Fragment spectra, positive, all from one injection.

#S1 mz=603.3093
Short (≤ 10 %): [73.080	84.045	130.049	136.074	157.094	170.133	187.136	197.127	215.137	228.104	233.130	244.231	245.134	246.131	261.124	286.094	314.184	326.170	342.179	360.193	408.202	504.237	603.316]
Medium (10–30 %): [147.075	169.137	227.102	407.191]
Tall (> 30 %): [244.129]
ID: Likely CC(C)C(N)C(=O)N1CCCC1C(=O)NC(Cc1ccc(O)cc1)C(=O)N1CCCC1C(=O)NC(CCC(N)=O)C(=O)O or a close isomer (C29H42N6O8, [M+H]+). Estimated probability 0.75. Retention time: 2.0 min.
Peak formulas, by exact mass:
  603.316 C29H43N6O8+ precursor
  504.237 C25H34N3O8+ (loss of C4H9N3)
  244.129 C10H18N3O4+
  228.104 C14H14NO2+
Chance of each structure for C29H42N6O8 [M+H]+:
  CC(C)C(N)C(=O)N1CCCC1C(=O)NC(Cc1ccc(O)cc1)C(=O)N1CCCC1C(=O)NC(CCC(N)=O)C(=O)O (0.75)
  other (0.25)

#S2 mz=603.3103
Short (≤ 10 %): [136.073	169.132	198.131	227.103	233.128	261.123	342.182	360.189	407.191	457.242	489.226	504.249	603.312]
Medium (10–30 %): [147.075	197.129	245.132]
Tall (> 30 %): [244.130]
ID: Likely CC(C)C(N)C(=O)N1CCCC1C(=O)NC(Cc1ccc(O)cc1)C(=O)N1CCCC1C(=O)NC(CCC(N)=O)C(=O)O or a close isomer (C29H42N6O8, [M+H]+). Estimated probability 0.79. Retention time: 2.0 min.
Peak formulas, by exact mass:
  603.312 C29H43N6O8+ precursor
  504.249 C24H34N5O7+ (loss of C5H9NO)
  261.123 C14H17N2O3+
  244.130 C10H18N3O4+
  233.128 C13H17N2O2+
  197.129 C10H17N2O2+
Chance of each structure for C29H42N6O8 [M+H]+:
  CC(C)C(N)C(=O)N1CCCC1C(=O)NC(Cc1ccc(O)cc1)C(=O)N1CCCC1C(=O)NC(CCC(N)=O)C(=O)O (0.79)
  other (0.21)

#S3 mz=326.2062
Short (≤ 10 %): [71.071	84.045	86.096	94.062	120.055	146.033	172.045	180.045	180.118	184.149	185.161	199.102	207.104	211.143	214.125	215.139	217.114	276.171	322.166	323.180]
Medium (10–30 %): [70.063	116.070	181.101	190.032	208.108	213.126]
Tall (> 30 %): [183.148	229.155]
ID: Best ion formula, uncertain: C16H28N3O4+. A better scan would help confirm this. Estimated probability 0.69. Retention time: 2.0 min.
Peak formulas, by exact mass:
  276.171 C15H22N3O2+ (loss of CH6O2)
  229.155 C11H21N2O3+ (loss of C5H7NO)
  215.139 C10H19N2O3+
  211.143 C11H19N2O2+
  208.108 C10H14N3O2+
  183.148 C10H19N2O+
  181.101 C14H13+
  116.070 C5H10NO2+
  86.096 C5H12N+
  84.045 C4H6NO+
Chance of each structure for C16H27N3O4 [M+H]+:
  Ile-Pro-Pro, CCC(C)C(N)C(=O)N1CCCC1C(=O)N1CCCC1C(=O)O (0.20)
  Leu-Pro-Pro, CC(C)CC(N)C(=O)N1CCCC1C(=O)N1CCCC1C(=O)O (0.19)
  other (0.61)

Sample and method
Source: Pseudomonas aeruginosa
Acquired on: microTOF LC
Study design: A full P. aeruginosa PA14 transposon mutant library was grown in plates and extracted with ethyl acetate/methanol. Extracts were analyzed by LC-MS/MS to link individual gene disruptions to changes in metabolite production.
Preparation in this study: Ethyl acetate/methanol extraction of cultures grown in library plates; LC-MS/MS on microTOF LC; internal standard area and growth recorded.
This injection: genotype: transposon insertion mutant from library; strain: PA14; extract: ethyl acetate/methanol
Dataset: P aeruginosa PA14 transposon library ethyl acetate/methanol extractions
Tags: proteomics
Accession: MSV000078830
